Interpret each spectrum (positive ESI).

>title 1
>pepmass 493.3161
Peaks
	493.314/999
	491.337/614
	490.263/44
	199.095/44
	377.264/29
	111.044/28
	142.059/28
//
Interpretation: Tentative composition C26H46NaO7+. Another ion of the same compound would help confirm this. Retention time: 7.5 min.

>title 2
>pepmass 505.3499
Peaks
	505.349/999 [precursor]
	156.077/97
	127.036/48
	199.094/42 [C8H16NaO4+]
	111.044/39 [C6H7O2+]
	215.088/35
	449.289/34 [C24H42NaO6+ loss of C4H8]
	188.064/33
	186.088/27
	419.244/17
	141.051/16
	177.058/16
	171.063/14 [C6H12NaO4+]
	450.297/14
	83.011/14 [C2H4NaO2+]
	142.056/12
	112.049/12
	145.032/11
	128.043/11
	217.066/11
	98.034/10
	243.120/10
//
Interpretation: Likely formula C28H50O6 ([M+Na]+, ion C28H50NaO6+). Confidence 0.71. Retention time: 7.6 min.

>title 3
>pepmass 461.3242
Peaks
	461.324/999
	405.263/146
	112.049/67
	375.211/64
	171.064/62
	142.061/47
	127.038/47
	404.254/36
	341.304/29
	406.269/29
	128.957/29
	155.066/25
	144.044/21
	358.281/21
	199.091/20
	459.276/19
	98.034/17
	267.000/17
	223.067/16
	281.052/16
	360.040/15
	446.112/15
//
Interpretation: Reads as siloxane background ion. This scan alone may not settle the call. Confidence 0.93. Retention time: 7.6 min.

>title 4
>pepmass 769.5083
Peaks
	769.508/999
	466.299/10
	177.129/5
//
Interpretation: Tentative composition C40H74NaO12+. Another ion of the same compound would help confirm this. Retention time: 7.7 min.

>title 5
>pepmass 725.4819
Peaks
	725.481/999 [precursor]
	372.253/6
	401.267/5 [C23H38NaO4+]
//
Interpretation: Likely formula C38H70O11 ([M+Na]+, ion C38H70NaO11+). Likely class: Benzene and substituted derivatives. Another ion of the same compound would help confirm this. Confidence 0.83. Retention time: 7.7 min.

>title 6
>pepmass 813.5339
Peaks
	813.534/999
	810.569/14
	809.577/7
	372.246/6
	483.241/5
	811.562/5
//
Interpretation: Tentative composition C42H78NaO13+. Another ion of the same compound would help confirm this. Retention time: 7.7 min.

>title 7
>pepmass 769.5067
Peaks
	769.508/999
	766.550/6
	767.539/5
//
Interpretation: Tentative composition C40H74NaO12+. Another ion of the same compound would help confirm this. Retention time: 7.7 min.

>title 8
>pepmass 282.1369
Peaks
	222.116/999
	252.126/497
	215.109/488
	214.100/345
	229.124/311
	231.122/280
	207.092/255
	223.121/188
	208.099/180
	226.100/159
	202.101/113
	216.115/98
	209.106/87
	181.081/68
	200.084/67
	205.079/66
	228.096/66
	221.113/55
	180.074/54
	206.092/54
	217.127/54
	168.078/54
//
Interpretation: Precursor loses CH2O to 252.126, C2H4O2 to 222.116. Formula: undetermined. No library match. Retention time: 7.7 min.

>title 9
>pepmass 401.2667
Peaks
	401.267/999 [precursor]
	125.021/54 [C4H6NaO3+]
	113.060/29 [C6H9O2+]
	282.175/25
	317.200/24
//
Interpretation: Likely formula C23H38O4 ([M+Na]+, ion C23H38NaO4+). Confidence 0.72. Retention time: 7.7 min.

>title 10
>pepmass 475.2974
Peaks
	251.048/999 [C12H12O4P+]
	307.108/772
	363.174/598 [C20H28O4P+]
	252.050/225
	364.179/201
	308.112/145
	419.231/97
	165.094/43
//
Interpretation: Tentatively bis(2,4-ditert-butylphenyl) hydrogen phosphate, CC(C)(C)c1ccc(OP(=O)(O)Oc2ccc(C(C)(C)C)cc2C(C)(C)C)c(C(C)(C)C)c1 (C28H43O4P, [M+H]+). Likely class: Organic phosphoric acids and derivatives. This scan alone may not settle the call. Confidence 0.54. Retention time: 7.8 min.
Candidates for C28H43O4P [M+H]+, with the chance of each: bis(2,4-ditert-butylphenyl) hydrogen phosphate, CC(C)(C)c1ccc(OP(=O)(O)Oc2ccc(C(C)(C)C)cc2C(C)(C)C)c(C(C)(C)C)c1, p=54%; not listed, p=46%

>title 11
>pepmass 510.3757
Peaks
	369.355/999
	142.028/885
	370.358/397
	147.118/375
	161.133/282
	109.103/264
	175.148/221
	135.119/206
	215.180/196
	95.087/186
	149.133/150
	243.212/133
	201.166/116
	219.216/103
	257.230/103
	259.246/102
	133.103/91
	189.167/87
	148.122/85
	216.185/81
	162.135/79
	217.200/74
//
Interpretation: Small ions: 161.133 C12H17+, 149.133 C11H17+, 147.118 C11H15+, 95.087 C7H11+. Formula: undetermined. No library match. Retention time: 7.9 min.

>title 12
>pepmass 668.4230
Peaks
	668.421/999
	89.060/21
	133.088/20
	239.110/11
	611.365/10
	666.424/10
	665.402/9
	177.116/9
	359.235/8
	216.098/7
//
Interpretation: Tentative composition C36H62NO8S+. This scan alone may not settle the call. Retention time: 8.0 min.

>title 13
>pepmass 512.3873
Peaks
	142.027/999 [C2H9NO4P+]
	161.133/103 [C12H17+]
	369.352/99 [C27H45+]
	175.148/53 [C13H19+]
	135.118/44 [C10H15+]
	149.132/39
	257.241/39
	395.224/39
//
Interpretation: Likely formula C29H54NO4P ([M+H]+, ion C29H55NO4P+). Likely class: Steroids and steroid derivatives. Confidence 0.81. Retention time: 8.2 min.
Candidates for C29H54NO4P [M+H]+, with the chance of each: CC(C)CCCC(C)C1CCC2C3CCC4CC(OP(=O)(O)OCCN)CCC4(C)C3CCC12C (in silico), p=16%; not listed, p=84%

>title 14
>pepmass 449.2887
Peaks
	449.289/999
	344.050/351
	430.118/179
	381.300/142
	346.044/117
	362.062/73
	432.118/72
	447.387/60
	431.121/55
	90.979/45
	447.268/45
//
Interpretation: Tentative composition C24H42NaO6+. Another ion of the same compound would help confirm this. Retention time: 8.2 min.

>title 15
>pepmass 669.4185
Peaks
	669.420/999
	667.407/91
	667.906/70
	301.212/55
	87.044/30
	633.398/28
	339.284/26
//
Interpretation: Tentative composition C34H62NaO11+. Another ion of the same compound would help confirm this. Retention time: 8.2 min.

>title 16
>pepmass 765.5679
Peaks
	357.279/999 [C24H37O2+]
	355.264/660 [C24H35O2+]
	729.546/248 [C48H73O5+ loss of 2 H2O]
	358.282/205
	356.267/203
	337.252/162 [C24H33O+]
	309.258/161 [C23H33+]
	373.273/160 [C24H37O3+]
	730.548/116
	310.262/77
	374.278/61
	339.268/60 [C24H35O+]
	731.556/48
	245.155/42 [C16H21O2+]
	163.147/40
	319.245/39
	405.295/39
	215.179/39
	161.133/31
	338.256/29
	229.199/28
	133.086/27
//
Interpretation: Tentative composition C48H77O7+. Confidence 0.51. Retention time: 8.4 min.
Candidates for C48H76O7 [M+H]+, with the chance of each: CC(CCC(=O)OC1CCC2(C)C(CCC3C2CC(O)C2(C)C(C(C)CCC(=O)O)CCC32)C1)C1CCC2C3CCC4CC(O)CCC4(C)C3CC(=O)C12C, p=28%; not listed, p=72%

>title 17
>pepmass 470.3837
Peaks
	90.055/999 [C3H8NO2+]
	270.207/312 [C15H28NO3+]
	181.161/120
	201.187/114
	91.060/66
	163.150/65
	307.111/54
	271.213/53
	83.083/48
	187.037/46
//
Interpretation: Likely formula C27H51NO5 ([M+H]+, ion C27H52NO5+). Likely class: Carboxylic acids and derivatives. Another ion of the same compound would help confirm this. Confidence 0.73. Retention time: 8.5 min.

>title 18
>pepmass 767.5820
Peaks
	357.279/999 [C24H37O2+]
	358.283/331
	339.270/113 [C24H35O+]
	375.287/40
	149.133/37
	275.200/36
	355.267/35
	373.275/35
	731.557/34
	340.273/33
	221.153/33
	713.548/33
	309.257/32
	215.180/26
	195.143/26
	321.258/22
	337.251/22
	135.115/22
	243.215/20
//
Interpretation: [M+H]+ of C48H78O7; probably CC(CCC(=O)O)C1CCC2C3C(O)CC4CC(OC(=O)CCC(C)C5CCC6C7CCC8CC(O)CCC8(C)C7CC(O)C56C)CCC4(C)C3CCC12C or a near isomer. Likely class: Steroids and steroid derivatives. This scan alone may not settle the call. Confidence 0.88. Retention time: 8.6 min.
Candidates for C48H78O7 [M+H]+, with the chance of each: CC(CCC(=O)OC1CCC2(C)C(C1)CC(O)C1C2CCC2(C)C(C(C)CCC(=O)O)CCC12)C1CCC2C3C(O)CC4CC(O)CCC4(C)C3CCC12C, p=11%; CC(CCC(=O)O)C1CCC2C3C(O)CC4CC(OC(=O)CCC(C)C5CCC6C7CCC8CC(O)CCC8(C)C7CC(O)C56C)CCC4(C)C3CCC12C, p=3%; CC(CCC(=O)OC1CCC2(C)C(CCC3C2CC(O)C2(C)C(C(C)CCC(=O)O)CCC32)C1)C1CCC2C3CCC4CC(O)CCC4(C)C3CC(O)C12C, p=3%; CC(CCC(=O)OC1CCC2(C)C(CCC3C2CC(O)C2(C)C(C(C)CCC(=O)O)CCC32)C1)C1CCC2C3C(O)CC4CC(O)CCC4(C)C3CCC12C, p=3%; not listed, p=80%

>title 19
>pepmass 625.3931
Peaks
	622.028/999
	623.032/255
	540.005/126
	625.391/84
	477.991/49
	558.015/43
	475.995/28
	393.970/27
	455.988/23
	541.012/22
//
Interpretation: Tentative composition C34H57O10+. The call may need more than this one scan. Some main peaks are unassigned, so the spectrum may be mixed. Retention time: 8.6 min.

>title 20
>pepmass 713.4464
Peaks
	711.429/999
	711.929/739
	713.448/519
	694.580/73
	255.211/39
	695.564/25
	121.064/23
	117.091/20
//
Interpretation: Tentative composition C36H66NaO12+. Another ion of the same compound would help confirm this. Retention time: 8.8 min.

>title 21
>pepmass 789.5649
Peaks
	789.563/999 [precursor]
	415.282/40 [C24H40NaO4+]
	397.272/35 [C24H38NaO3+]
	787.547/24
	416.287/13
	398.276/12
	184.074/9 [C9H12O4+•]
//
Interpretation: [M+Na]+ of C48H78O7; probably CC(CCC(=O)O)C1CCC2C3C(O)CC4CC(OC(=O)CCC(C)C5CCC6C7CCC8CC(O)CCC8(C)C7CC(O)C56C)CCC4(C)C3CCC12C or a near isomer. Likely class: Steroids and steroid derivatives. Confidence 0.83. Retention time: 8.8 min.
Candidates for C48H78O7 [M+Na]+, with the chance of each: CC(CCC(=O)O)C1CCC2C3C(O)CC4CC(OC(=O)CCC(C)C5CCC6C7CCC8CC(O)CCC8(C)C7CC(O)C56C)CCC4(C)C3CCC12C, p=18%; CC(CCC(=O)OC1CCC2(C)C(CCC3C2CC(O)C2(C)C(C(C)CCC(=O)O)CCC32)C1)C1CCC2C3CCC4CC(O)CCC4(C)C3CC(O)C12C, p=10%; CC(CCC(=O)OC1CCC2(C)C(C1)CC(O)C1C2CCC2(C)C(C(C)CCC(=O)O)CCC12)C1CCC2C3C(O)CC4CC(O)CCC4(C)C3CCC12C, p=7%; CC(CCC(=O)OC1CC2CC(O)CCC2(C)C2CCC3(C)C(C(C)CCC(=O)O)CCC3C12)C1CCC2C3C(O)CC4CC(O)CCC4(C)C3CCC12C, p=4%; CC(CCC(=O)OC1CCC2(C)C(CCC3C2CC(O)C2(C)C(C(C)CCC(=O)O)CCC32)C1)C1CCC2C3C(O)CC4CC(O)CCC4(C)C3CCC12C, p=3%; not listed, p=58%

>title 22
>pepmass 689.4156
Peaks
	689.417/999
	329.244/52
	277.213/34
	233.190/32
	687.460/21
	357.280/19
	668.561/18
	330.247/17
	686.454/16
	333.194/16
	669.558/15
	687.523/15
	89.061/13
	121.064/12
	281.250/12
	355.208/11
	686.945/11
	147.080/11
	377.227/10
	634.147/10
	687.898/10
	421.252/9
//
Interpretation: Small ions: 89.061 C4H9O2+. Often a marker: 89.061 (polyethylene glycol unit); isomers are possible. Formula: undetermined. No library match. Retention time: 8.8 min.

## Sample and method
Organism: Homo sapiens
MS platform: maXis
Preparation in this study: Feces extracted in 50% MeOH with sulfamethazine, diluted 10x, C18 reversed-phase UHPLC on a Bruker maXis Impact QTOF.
Material: feces
Treatment: with buffer
Extract: 50% methanol
Method: C18 RP-UHPLC, Bruker maXis Impact
Clinical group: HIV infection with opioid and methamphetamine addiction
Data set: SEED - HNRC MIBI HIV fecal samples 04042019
Keywords: CMI, SEED, HIV, fecal, Human
